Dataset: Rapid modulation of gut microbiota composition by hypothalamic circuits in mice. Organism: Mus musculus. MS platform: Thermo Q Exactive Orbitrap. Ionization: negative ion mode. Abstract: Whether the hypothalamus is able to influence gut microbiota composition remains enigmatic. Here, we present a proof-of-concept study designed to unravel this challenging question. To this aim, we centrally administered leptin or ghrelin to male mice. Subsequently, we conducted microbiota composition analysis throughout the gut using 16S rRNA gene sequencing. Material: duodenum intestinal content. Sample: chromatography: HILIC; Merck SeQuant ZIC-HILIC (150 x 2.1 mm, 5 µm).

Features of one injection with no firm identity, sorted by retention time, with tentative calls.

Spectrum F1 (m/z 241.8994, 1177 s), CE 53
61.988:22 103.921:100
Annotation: Likely inorganic or metal-containing ion. A better scan would help confirm this. (p = 0.78)

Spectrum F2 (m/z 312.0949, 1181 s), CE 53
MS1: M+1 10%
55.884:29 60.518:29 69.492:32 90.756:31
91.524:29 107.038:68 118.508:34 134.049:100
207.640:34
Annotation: Likely Adenosine, Nc1ncnc2c1ncn2C1OC(CO)C(O)C1O or a close isomer (C10H13N5O4, [M+HCOO]-). Some main peaks are unassigned, so the spectrum may be mixed.

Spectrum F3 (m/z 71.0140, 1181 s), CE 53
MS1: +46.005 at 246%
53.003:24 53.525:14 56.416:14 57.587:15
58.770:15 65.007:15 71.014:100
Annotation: Tentative composition C3H3O2-. A better scan would help confirm this.

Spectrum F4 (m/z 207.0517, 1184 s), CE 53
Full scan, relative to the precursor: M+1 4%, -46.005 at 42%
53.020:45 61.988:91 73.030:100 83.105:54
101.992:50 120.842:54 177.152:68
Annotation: The ion is C7H11O7-. A better scan would help confirm this. Some main peaks are unassigned, so the spectrum may be mixed.

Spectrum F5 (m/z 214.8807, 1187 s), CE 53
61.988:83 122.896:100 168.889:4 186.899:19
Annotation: Likely inorganic or metal-containing ion. (p = 0.80)

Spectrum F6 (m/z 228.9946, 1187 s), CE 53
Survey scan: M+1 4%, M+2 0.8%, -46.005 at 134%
68.996:100 [CF3-] 70.000:34 112.988:16 113.991:15
116.015:10 161.142:9 164.820:8 188.848:9
Annotation: Tentative composition C4H3F6O4-. A better scan would help confirm this. (p = 0.82)

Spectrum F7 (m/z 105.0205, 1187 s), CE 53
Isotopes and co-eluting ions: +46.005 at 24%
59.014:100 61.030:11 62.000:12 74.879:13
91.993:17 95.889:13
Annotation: Precursor loses CO2 to 61.030. Fragments with one fitting formula: 61.030 C2H5O2-, 59.014 C2H3O2-.

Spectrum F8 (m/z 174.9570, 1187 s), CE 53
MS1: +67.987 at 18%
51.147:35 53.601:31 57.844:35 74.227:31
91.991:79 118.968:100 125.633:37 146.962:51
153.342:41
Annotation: Likely inorganic or metal-containing ion. A better scan would help confirm this. (p = 0.78)
